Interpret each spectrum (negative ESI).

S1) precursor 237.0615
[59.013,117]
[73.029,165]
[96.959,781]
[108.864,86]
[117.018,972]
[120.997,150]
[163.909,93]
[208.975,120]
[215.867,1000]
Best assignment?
Ion formula probably C8H13O8-. A better scan would help confirm this. Some main peaks are unassigned, so the spectrum may be mixed. The spectrum may be mixed. Elutes at 140 s. CE 40.

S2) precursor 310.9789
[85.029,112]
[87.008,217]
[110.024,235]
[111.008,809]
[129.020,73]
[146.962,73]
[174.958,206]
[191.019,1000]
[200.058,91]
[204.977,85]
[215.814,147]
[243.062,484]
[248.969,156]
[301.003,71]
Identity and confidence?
No confident formula. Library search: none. The spectrum may be mixed. Elutes at 139 s. CE 40.

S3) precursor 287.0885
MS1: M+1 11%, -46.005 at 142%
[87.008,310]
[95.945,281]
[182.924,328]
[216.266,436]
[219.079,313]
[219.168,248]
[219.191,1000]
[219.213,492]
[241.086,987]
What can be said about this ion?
Ion formula probably C11H15N2O7-. Some main peaks are unassigned, so the spectrum may be mixed. Elutes at 138 s. CE 40.

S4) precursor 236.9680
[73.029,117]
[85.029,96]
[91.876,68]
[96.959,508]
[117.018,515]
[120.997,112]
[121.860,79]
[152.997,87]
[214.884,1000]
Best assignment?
No confident formula. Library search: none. The spectrum may be mixed. Elutes at 138 s. CE 40.

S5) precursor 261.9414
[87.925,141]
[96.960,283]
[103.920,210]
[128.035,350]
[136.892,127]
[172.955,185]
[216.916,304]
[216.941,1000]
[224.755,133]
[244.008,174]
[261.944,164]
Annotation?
Reads as inorganic or metal-containing ion. (p = 0.65). Elutes at 138 s. CE 40.

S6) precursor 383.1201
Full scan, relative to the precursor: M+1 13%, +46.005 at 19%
[58.887,111]
[71.091,101]
[85.029,172] [C4H5O2-]
[101.024,125] [C4H5O3-]
[134.047,313]
[177.017,125]
[217.086,1000] [C13H13O3-]
[300.988,253]
[383.118,799] [C14H23O12- precursor]
What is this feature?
Tentatively Quinic acid, O=C(O)C1(O)CC(O)C(O)C(O)C1 (C7H12O6, [2M-H]-). This ion alone may not settle the call. (p = 0.56). Elutes at 140 s. CE 40.

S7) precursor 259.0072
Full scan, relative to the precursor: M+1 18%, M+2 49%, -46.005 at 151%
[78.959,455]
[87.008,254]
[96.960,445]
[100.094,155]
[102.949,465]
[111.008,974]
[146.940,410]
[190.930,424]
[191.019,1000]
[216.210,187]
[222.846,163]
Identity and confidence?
The ion is C7H8NaO9-. This ion alone may not settle the call. Some main peaks are unassigned, so the spectrum may be mixed. Elutes at 142 s. CE 40.

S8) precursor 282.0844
[86.969,77]
[87.008,151] [C3H3O3-]
[88.011,110]
[117.019,117]
[124.890,96]
[128.034,76] [C5H6NO3-]
[133.015,194]
[150.041,1000] [C5H4N5O-]
[207.975,131]
[211.212,78]
[214.009,102]
[215.990,695]
[282.084,516] [C10H12N5O5- precursor]
Which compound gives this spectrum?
Ion formula probably C10H12N5O5-. (p = 0.67) The spectrum may be mixed. Elutes at 137 s. CE 40.
Structure candidates for C10H13N5O5 [M-H]-, most likely first: Crotonoside, Nc1nc(O)nc2c1ncn2C1OC(CO)C(O)C1O, p=0.30 | Guanosine, Nc1nc2c(ncn2C2OC(CO)C(O)C2O)c(=O)[nH]1, p=0.06 | other, p=0.64

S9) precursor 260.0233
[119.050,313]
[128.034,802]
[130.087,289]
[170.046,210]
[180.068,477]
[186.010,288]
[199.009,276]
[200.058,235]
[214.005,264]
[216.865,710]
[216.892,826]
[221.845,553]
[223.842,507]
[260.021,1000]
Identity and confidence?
Ion formula probably C9H10NO6S-. A better scan would help confirm this. Some main peaks are unassigned, so the spectrum may be mixed. The spectrum may be mixed. Elutes at 141 s. CE 40.

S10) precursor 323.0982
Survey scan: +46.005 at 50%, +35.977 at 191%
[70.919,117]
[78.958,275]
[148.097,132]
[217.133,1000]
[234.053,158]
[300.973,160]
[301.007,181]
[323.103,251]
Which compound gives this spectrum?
Ion formula probably C12H19O10-. A better scan would help confirm this. Some main peaks are unassigned, so the spectrum may be mixed. Elutes at 141 s. CE 40.

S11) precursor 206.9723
[59.013,43]
[73.029,61]
[75.003,134]
[85.029,22]
[92.996,72] [C3F3-]
[101.024,28]
[118.992,624] [C2F5- loss of C2O4]
[139.000,706]
[161.045,242]
[162.927,84]
[162.982,1000] [C3F5O2- loss of CO2]
[192.044,27]
[206.971,438] [C4F5O4- precursor]
Identity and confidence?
Ion formula probably C4F5O4-. (p = 0.57) The spectrum may be mixed. Elutes at 141 s. CE 40.
Structure candidates for C4HF5O4 [M-H]-, most likely first: 2,2,3,3-tetrafluoro-4-fluorooxy-4-oxobutanoic acid, O=C(O)C(F)(F)C(F)(F)C(=O)OF, p=0.30 | O=C(O)OC(=O)C(F)(F)C(F)(F)F (in silico), p=0.03 | other, p=0.67

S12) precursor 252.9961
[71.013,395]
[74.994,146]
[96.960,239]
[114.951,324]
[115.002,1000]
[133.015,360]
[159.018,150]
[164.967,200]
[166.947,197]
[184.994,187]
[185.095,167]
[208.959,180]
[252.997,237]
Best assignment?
Ion formula probably C10H5O8-. The spectrum may be mixed. Elutes at 141 s. CE 40.

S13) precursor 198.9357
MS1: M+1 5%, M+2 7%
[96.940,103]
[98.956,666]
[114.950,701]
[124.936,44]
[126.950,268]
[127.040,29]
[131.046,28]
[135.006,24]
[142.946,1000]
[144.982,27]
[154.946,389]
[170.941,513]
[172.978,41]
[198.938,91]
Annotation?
Reads as inorganic or metal-containing ion. (p = 0.80). Elutes at 137 s. CE 40.

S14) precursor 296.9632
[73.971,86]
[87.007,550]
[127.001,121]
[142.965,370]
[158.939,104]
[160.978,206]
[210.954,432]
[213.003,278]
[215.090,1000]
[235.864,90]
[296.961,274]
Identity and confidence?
Reads as inorganic or metal-containing ion. (p = 0.80) The spectrum may be mixed. Elutes at 139 s. CE 40.

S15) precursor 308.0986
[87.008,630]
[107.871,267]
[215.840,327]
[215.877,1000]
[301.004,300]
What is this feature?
Ion formula probably C11H18NO9-. A better scan would help confirm this. Some main peaks are unassigned, so the spectrum may be mixed. Elutes at 141 s. CE 40.

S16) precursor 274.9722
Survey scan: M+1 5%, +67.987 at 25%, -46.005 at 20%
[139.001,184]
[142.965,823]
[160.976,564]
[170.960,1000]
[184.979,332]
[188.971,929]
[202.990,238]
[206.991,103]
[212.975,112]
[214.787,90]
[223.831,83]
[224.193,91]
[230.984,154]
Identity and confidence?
Reads as inorganic or metal-containing ion. (p = 0.80). Elutes at 137 s. CE 40.

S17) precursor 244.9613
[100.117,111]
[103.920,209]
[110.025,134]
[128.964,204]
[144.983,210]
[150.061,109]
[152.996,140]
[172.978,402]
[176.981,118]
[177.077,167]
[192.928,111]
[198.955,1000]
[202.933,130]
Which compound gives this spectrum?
Reads as inorganic or metal-containing ion. (p = 0.80) The spectrum may be mixed. Elutes at 137 s. CE 40.

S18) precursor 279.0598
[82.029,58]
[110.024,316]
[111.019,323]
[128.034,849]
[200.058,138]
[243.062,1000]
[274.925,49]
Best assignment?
No confident formula. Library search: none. The spectrum may be mixed. Elutes at 141 s. CE 40.

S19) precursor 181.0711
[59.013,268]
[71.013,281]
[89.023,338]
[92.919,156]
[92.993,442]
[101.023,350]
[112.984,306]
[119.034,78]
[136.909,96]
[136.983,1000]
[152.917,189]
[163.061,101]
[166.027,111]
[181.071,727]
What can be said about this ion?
The ion is C6H13O6-. The spectrum may be mixed. Elutes at 141 s. CE 40.

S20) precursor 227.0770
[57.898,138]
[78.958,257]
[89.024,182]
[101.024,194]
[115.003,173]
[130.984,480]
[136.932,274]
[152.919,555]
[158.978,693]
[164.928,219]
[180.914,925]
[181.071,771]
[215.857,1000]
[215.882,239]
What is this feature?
Reads as metal adduct ion. (p = 0.51) The spectrum may be mixed. Elutes at 139 s. CE 40.

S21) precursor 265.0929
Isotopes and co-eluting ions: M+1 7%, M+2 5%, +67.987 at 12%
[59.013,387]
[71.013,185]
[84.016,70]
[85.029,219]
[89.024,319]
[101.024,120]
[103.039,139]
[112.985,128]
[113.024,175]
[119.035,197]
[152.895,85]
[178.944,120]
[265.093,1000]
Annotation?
Precursor loses C6H10O5 to 103.039, C6H12O6 to 85.029. No confident formula. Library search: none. Elutes at 139 s. CE 40.

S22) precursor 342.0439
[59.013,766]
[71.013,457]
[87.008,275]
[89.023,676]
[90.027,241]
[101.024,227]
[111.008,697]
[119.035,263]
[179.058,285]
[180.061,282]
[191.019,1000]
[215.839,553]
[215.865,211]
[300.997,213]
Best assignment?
No confident formula. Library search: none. The spectrum may be mixed. Elutes at 137 s. CE 40.

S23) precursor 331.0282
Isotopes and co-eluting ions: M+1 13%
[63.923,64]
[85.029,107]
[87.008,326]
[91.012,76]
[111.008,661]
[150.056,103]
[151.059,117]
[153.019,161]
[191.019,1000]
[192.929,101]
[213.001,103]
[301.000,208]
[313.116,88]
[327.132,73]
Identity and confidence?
No confident formula. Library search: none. Elutes at 137 s. CE 40.

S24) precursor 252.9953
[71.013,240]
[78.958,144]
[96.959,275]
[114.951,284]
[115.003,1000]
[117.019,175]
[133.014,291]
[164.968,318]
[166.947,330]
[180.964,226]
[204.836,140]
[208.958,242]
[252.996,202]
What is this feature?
No confident formula. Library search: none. The spectrum may be mixed. Elutes at 140 s. CE 40.

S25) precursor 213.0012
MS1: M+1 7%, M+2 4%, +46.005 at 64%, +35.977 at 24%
[86.969,116] [NaO4-]
[87.008,1000] [C3H3O3-]
[96.969,34]
[99.006,32]
[114.056,38]
[127.000,322] [C3H4NaO4- loss of C3H2O3]
[151.001,128] [C5H4NaO4- loss of CH2O3]
[152.982,62]
[156.949,31]
[168.940,32]
[169.011,76] [C5H6NaO5- loss of CO2]
[170.992,42]
[186.993,26]
[213.004,87]
Identity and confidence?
Tentatively Citric acid, O=C(O)CC(O)(CC(=O)O)C(=O)O (C6H8O7, [M+Na-2H]-). This ion alone may not settle the call. (p = 0.59). Elutes at 138 s. CE 40.

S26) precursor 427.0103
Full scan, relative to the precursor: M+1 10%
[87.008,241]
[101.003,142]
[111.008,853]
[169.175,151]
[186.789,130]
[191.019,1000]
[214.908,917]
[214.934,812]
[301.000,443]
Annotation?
No confident formula. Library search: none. Elutes at 139 s. CE 40.

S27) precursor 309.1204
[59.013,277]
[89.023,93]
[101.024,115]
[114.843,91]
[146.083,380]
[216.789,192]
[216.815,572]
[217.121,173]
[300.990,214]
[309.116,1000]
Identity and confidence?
No confident formula. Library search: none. The spectrum may be mixed. Elutes at 139 s. CE 40.

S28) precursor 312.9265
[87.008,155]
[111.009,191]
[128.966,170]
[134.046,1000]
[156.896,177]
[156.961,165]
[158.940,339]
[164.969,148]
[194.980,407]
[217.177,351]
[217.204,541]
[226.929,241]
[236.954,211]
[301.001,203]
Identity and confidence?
Reads as inorganic or metal-containing ion. (p = 0.65) The spectrum may be mixed. Elutes at 138 s. CE 40.

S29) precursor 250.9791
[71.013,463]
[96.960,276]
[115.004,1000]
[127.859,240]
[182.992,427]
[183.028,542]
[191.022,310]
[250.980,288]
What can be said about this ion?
No confident formula. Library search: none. The spectrum may be mixed. Elutes at 141 s. CE 40.

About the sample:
Source: Triticum aestivum
Acquired on: Thermo Q Exactive HF-X Orbitrap
Sample metadata: extract: 80% methanol; strain: Zhoumai 22; material: grain; method: negative polarity, C18; sample source: wheat grains; chromatography: Reversed phase; Thermo Hypersil GOLD C18 (100 x 2.1mm, 1.9um)
Data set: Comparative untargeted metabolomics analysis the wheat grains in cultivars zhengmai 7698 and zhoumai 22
